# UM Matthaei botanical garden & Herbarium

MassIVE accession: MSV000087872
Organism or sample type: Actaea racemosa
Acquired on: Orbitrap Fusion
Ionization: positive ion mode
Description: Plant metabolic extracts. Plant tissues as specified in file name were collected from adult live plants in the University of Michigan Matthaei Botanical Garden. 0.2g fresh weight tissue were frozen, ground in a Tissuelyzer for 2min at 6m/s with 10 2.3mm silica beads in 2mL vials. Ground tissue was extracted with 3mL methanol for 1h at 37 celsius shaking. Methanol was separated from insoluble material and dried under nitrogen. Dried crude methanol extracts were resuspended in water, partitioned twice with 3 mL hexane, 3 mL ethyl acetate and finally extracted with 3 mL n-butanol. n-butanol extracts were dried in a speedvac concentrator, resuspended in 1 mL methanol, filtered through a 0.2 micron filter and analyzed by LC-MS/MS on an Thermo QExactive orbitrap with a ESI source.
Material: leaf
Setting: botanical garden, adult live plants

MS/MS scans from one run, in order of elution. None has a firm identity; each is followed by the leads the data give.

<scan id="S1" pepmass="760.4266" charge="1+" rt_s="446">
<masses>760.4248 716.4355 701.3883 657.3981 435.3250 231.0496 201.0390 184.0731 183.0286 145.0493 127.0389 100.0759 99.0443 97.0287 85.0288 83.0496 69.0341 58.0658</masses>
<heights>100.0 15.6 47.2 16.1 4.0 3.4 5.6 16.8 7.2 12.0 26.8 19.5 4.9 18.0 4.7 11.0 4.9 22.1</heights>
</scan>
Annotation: Losses from the precursor: CO2 to 716.4355. By mass alone: 100.0759 C5H10NO+, 99.0443 C5H7O2+, 97.0287 C5H5O2+, 85.0288 C4H5O2+, 83.0496 C5H7O+, 69.0341 C4H5O+, 58.0658 C3H8N+.

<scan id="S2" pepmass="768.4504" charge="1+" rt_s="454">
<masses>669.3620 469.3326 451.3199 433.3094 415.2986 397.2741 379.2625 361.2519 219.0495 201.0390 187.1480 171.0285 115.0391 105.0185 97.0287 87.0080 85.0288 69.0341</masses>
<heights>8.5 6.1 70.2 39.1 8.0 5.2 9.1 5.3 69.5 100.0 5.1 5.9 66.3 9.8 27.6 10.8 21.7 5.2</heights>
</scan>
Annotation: Best ion formula, uncertain: C40H66NO13+. This scan alone may not settle the call. Estimated probability 0.73.
Assigned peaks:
  669.3620 = C38H53O10+ (C2H13NO3 lost)
  469.3326 = C30H45O4+
  451.3199 = C30H43O3+
  415.2986 = C30H39O+
  397.2741 = C26H37O3+
  379.2625 = C26H35O2+
  361.2519 = C26H33O+
  219.0495 = C8H11O7+
  201.0390 = C8H9O6+
  187.1480 = C14H19+
  171.0285 = C7H7O5+
  115.0391 = C5H7O3+
  105.0185 = C3H5O4+
  97.0287 = C5H5O2+
  87.0080 = C3H3O3+
  85.0288 = C4H5O2+
  69.0341 = C4H5O+

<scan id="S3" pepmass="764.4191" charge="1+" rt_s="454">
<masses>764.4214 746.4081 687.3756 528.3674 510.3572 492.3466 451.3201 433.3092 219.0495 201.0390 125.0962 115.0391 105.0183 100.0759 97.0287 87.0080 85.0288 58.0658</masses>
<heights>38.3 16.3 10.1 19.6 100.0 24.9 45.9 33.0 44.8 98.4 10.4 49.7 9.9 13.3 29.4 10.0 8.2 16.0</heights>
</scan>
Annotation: Losses from the precursor: H2O to 746.4081. By mass alone: 125.0962 C8H13O+, 115.0391 C5H7O3+, 105.0183 C3H5O4+, 100.0759 C5H10NO+, 97.0287 C5H5O2+, 87.0080 C3H3O3+, 85.0288 C4H5O2+, 58.0658 C3H8N+.

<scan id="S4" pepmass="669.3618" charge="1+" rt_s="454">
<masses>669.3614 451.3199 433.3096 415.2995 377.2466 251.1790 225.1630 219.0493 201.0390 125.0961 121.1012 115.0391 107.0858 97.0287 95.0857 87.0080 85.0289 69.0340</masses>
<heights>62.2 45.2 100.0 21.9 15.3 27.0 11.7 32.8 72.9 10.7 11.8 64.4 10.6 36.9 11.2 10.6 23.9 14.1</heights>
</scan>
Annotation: Best ion formula, uncertain: C38H53O10+. This ion alone may not settle the call. Estimated probability 0.67.
Assigned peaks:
  669.3614 = C38H53O10+ (precursor)
  451.3199 = C30H43O3+
  433.3096 = C30H41O2+
  415.2995 = C30H39O+
  377.2466 = C26H33O2+
  251.1790 = C19H23+
  225.1630 = C17H21+
  219.0493 = C8H11O7+
  201.0390 = C8H9O6+
  125.0961 = C8H13O+
  115.0391 = C5H7O3+
  107.0858 = C8H11+
  97.0287 = C5H5O2+
  95.0857 = C7H11+
  87.0080 = C3H3O3+
  85.0289 = C4H5O2+
  69.0340 = C4H5O+

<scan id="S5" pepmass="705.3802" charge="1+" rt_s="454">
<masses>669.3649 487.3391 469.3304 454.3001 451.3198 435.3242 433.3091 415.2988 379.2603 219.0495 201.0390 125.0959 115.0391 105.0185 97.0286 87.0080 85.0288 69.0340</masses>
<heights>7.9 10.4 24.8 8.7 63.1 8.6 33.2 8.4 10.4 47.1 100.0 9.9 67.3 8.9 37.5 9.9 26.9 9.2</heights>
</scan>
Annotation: Likely formula C38H56O12 ([M+H]+, ion C38H57O12+). Estimated probability 0.72.
Assigned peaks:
  669.3649 = C38H53O10+ (2 H2O lost)
  469.3304 = C30H45O4+
  451.3198 = C30H43O3+
  435.3242 = C30H43O2+
  433.3091 = C30H41O2+
  415.2988 = C30H39O+
  219.0495 = C8H11O7+
  201.0390 = C8H9O6+
  125.0959 = C8H13O+
  115.0391 = C5H7O3+
  105.0185 = C3H5O4+
  97.0286 = C5H5O2+
  87.0080 = C3H3O3+
  85.0288 = C4H5O2+
  69.0340 = C4H5O+

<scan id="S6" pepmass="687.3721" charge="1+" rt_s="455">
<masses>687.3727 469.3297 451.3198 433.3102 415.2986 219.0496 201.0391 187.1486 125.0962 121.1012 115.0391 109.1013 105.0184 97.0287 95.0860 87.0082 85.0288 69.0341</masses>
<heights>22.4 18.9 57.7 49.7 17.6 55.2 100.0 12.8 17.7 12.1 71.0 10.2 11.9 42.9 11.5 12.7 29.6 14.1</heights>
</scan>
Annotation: Best ion formula, uncertain: C38H55O11+. Estimated probability 0.76.
Assigned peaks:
  687.3727 = C38H55O11+ (precursor)
  469.3297 = C30H45O4+
  451.3198 = C30H43O3+
  433.3102 = C30H41O2+
  415.2986 = C30H39O+
  219.0496 = C8H11O7+
  201.0391 = C8H9O6+
  187.1486 = C14H19+
  125.0962 = C8H13O+
  115.0391 = C5H7O3+
  109.1013 = C8H13+
  105.0184 = C3H5O4+
  97.0287 = C5H5O2+
  95.0860 = C7H11+
  87.0082 = C3H3O3+
  85.0288 = C4H5O2+
  69.0341 = C4H5O+

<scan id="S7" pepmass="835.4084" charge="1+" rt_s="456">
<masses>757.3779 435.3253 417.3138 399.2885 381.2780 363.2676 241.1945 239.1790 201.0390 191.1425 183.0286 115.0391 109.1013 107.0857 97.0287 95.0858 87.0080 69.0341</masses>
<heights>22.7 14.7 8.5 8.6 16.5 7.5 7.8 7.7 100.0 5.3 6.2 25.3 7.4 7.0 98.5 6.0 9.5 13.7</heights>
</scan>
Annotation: Best ion formula, uncertain: C41H64NaO16+. This ion alone may not settle the call. Estimated probability 0.59.
Assigned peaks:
  241.1945 = C18H25+
  239.1790 = C18H23+
  201.0390 = C8H9O6+
  191.1425 = C13H19O+
  183.0286 = C8H7O5+
  115.0391 = C5H7O3+
  109.1013 = C8H13+
  107.0857 = C8H11+
  97.0287 = C5H5O2+
  95.0858 = C7H11+
  87.0080 = C3H3O3+
  69.0341 = C4H5O+

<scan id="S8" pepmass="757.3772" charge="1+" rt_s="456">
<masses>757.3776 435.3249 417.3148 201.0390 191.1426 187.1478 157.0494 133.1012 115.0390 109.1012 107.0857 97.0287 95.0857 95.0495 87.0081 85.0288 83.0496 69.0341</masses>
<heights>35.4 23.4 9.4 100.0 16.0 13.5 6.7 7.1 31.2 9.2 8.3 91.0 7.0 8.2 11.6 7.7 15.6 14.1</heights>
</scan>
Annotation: By mass alone: 133.1012 C10H13+, 115.0390 C5H7O3+, 109.1012 C8H13+, 107.0857 C8H11+, 97.0287 C5H5O2+, 95.0857 C7H11+, 95.0495 C6H7O+, 87.0081 C3H3O3+, 85.0288 C4H5O2+, 83.0496 C5H7O+, 69.0341 C4H5O+. Tentative formulas, best first: C41H57O13+ (100% of fragment height); C34H62O16P+ (100% of fragment height).

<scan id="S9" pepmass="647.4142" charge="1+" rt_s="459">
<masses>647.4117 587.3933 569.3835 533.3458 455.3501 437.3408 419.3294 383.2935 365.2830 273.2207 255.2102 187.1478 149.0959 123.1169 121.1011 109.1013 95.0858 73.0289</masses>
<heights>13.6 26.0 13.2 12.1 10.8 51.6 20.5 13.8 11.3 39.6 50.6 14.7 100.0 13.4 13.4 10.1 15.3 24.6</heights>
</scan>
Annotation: Best ion formula, uncertain: C37H59O9+. Estimated probability 0.87.
Chance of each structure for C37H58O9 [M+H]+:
  CC(=O)OC1CC2(C)C3=CCC4C(C)(C)C(OC5OCC(O)C(O)C5O)CCC4(C)C3CCC23C(=O)OC(C)(CCCC(C)C)C13 0.10
  Fomitoside e, CC(=O)OC1CCC2(C)C3=C(CCC2C1(C)C)C1(C)CCC(C(CC=CC(C)(C)O)C(=O)OC2OCC(O)C(O)C2O)C1(C)CC3 0.07
  not listed 0.83
Assigned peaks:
  647.4117 = C37H59O9+ (precursor)
  587.3933 = C35H55O7+ (C2H4O2 lost)
  569.3835 = C35H53O6+ (C2H6O3 lost)
  533.3458 = C31H49O7+
  455.3501 = C30H47O3+
  437.3408 = C30H45O2+
  419.3294 = C30H43O+
  383.2935 = C26H39O2+
  365.2830 = C26H37O+
  273.2207 = C19H29O+
  255.2102 = C19H27+
  187.1478 = C14H19+
  149.0959 = C10H13O+
  123.1169 = C9H15+
  109.1013 = C8H13+
  95.0858 = C7H11+
  73.0289 = C3H5O2+

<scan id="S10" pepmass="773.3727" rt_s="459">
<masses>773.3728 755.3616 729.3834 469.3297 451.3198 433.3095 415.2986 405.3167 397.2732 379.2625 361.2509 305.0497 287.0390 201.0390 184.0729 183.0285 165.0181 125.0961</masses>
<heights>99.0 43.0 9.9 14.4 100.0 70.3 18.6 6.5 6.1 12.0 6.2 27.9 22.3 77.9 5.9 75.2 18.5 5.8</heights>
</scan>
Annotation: Best ion formula, uncertain: C39H58NaO14+. This ion alone may not settle the call. Estimated probability 0.69.
Assigned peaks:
  773.3728 = C39H58NaO14+ (precursor)
  755.3616 = C39H56NaO13+ (H2O lost)
  729.3834 = C38H58NaO12+ (CO2 lost)
  405.3167 = C29H41O+
  361.2509 = C24H34NaO+
  201.0390 = C8H9O6+
  183.0285 = C8H7O5+
  165.0181 = C8H5O4+
  125.0961 = C8H13O+

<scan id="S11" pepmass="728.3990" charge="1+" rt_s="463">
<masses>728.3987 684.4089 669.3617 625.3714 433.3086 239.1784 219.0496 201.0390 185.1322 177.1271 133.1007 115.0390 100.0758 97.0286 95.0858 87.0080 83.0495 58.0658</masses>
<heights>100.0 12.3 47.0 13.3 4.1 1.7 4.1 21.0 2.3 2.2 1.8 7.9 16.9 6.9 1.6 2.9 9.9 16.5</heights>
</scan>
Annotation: Best ion formula, uncertain: C40H58NO11+. This ion alone may not settle the call. Estimated probability 0.64.
Assigned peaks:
  728.3987 = C40H58NO11+ (precursor)
  684.4089 = C39H58NO9+ (CO2 lost)
  669.3617 = C38H53O10+ (C2H5NO lost)
  625.3714 = C37H53O8+
  433.3086 = C30H41O2+
  219.0496 = C8H11O7+
  201.0390 = C8H9O6+
  185.1322 = C14H17+
  177.1271 = C12H17O+
  115.0390 = C5H7O3+
  100.0758 = C5H10NO+
  97.0286 = C5H5O2+
  87.0080 = C3H3O3+
  83.0495 = C5H7O+
  58.0658 = C3H8N+

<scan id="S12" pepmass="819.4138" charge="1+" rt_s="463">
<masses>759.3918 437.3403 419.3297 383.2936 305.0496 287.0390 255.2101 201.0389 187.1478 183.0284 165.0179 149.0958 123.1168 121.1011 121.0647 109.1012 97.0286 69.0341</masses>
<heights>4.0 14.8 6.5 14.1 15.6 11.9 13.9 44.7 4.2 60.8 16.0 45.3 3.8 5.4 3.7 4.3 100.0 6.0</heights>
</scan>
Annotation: By mass alone: 97.0286 C5H5O2+, 69.0341 C4H5O+.

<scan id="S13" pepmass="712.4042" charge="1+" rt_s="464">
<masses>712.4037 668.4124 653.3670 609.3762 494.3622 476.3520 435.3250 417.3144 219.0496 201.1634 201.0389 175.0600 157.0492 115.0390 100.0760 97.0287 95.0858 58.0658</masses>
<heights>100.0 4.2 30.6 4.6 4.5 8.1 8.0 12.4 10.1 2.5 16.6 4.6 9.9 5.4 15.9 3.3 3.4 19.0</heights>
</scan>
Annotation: By mass alone: 115.0390 C5H7O3+, 100.0760 C5H10NO+, 97.0287 C5H5O2+, 95.0858 C7H11+, 58.0658 C3H8N+. Tentative formulas, best first: C40H58NO10+ (93% of fragment height); C33H63NO13P+ (100% of fragment height).

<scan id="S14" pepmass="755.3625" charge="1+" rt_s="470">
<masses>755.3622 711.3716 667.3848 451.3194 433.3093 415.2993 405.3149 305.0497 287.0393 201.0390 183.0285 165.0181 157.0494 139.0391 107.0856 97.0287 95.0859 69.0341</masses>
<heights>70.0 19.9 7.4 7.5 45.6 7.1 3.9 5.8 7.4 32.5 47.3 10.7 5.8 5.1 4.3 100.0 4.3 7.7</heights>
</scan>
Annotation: Best ion formula, uncertain: C39H56NaO13+. This ion alone may not settle the call. Estimated probability 0.68.
Assigned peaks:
  755.3622 = C39H56NaO13+ (precursor)
  711.3716 = C38H56NaO11+ (CO2 lost)
  287.0393 = C11H11O9+
  201.0390 = C8H9O6+
  183.0285 = C8H7O5+
  165.0181 = C8H5O4+
  157.0494 = C7H9O4+
  139.0391 = C7H7O3+
  107.0856 = C8H11+
  97.0287 = C5H5O2+
  95.0859 = C7H11+
  69.0341 = C4H5O+

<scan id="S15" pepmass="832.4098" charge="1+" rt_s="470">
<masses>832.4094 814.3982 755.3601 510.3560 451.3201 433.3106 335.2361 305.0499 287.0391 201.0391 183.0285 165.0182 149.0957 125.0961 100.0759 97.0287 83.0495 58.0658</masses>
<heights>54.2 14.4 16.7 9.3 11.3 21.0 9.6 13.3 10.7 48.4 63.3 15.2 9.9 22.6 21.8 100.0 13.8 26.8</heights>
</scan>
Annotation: Best ion formula, uncertain: C43H62NO15+. Estimated probability 0.67.
Assigned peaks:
  832.4094 = C43H62NO15+ (precursor)
  814.3982 = C43H60NO14+ (H2O lost)
  451.3201 = C30H43O3+
  433.3106 = C30H41O2+
  335.2361 = C24H31O+
  305.0499 = C11H13O10+
  287.0391 = C11H11O9+
  201.0391 = C8H9O6+
  183.0285 = C8H7O5+
  165.0182 = C8H5O4+
  149.0957 = C10H13O+
  125.0961 = C8H13O+
  100.0759 = C5H10NO+
  97.0287 = C5H5O2+
  83.0495 = C5H7O+
  58.0658 = C3H8N+
